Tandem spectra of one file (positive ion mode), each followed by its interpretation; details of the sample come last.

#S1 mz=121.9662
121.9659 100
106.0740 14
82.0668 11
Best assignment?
Reads as inorganic or metal-containing ion. This scan alone may not settle the call. Estimated probability 0.76. Elutes at 621 s.

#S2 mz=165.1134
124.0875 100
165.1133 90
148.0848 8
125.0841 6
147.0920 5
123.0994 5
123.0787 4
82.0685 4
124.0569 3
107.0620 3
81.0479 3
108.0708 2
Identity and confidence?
Ion formula C8H13N4+; adduct and structure open. This scan alone may not settle the call. Estimated probability 0.97. Elutes at 619 s.
Peak assignments: 124.0875 C6H10N3+ (C2H3N lost); 165.1133 precursor

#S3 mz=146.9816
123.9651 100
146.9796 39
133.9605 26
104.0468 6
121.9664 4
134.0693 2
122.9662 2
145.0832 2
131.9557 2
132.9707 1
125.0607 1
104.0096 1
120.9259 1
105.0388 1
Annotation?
Reads as inorganic or metal-containing ion. Estimated probability 0.80. Elutes at 622 s.

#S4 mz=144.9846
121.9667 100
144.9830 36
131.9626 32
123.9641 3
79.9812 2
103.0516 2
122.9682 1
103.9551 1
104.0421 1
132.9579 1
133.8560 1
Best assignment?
Reads as inorganic or metal-containing ion. This scan alone may not settle the call. Estimated probability 0.74. Elutes at 620 s.

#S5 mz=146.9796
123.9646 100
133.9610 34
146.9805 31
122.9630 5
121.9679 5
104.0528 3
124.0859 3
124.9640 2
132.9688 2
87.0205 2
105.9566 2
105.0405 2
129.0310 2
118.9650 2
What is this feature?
Reads as inorganic or metal-containing ion. Estimated probability 0.80. Elutes at 631 s.

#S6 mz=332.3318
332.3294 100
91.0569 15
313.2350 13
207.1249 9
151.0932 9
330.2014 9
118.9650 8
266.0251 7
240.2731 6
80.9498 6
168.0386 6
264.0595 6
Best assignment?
Ion formula probably C23H42N+. Elutes at 615 s.

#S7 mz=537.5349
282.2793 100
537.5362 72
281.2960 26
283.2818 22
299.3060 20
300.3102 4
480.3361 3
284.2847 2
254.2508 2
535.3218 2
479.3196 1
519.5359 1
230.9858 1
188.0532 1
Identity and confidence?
Likely formula C34H68N2O2 ([M+H]+, ion C34H69N2O2+). This scan alone may not settle the call. Estimated probability 0.93. Elutes at 630 s.
Ranked candidates for C34H68N2O2 [M+H]+: N-[2-(hexadecanoylamino)ethyl]hexadecanamide, CCCCCCCCCCCCCCCC(=O)NCCNC(=O)CCCCCCCCCCCCCCC, p=0.45; not listed, p=0.55
Peak assignments: 282.2793 C18H36NO+; 299.3060 C18H39N2O+; 537.5362 precursor

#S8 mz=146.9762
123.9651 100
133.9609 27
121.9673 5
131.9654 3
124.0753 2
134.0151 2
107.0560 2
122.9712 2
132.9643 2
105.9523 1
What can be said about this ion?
Reads as inorganic or metal-containing ion. Estimated probability 0.80. Elutes at 628 s.

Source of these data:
Species: Homo sapiens
MS platform: maXis
Study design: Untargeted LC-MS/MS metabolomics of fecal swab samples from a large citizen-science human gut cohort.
Material: feces
Extract: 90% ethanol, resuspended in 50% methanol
Clinical group: unhealthy (not otherwise specified)
Project: AmericanGut3K dataset
Accession: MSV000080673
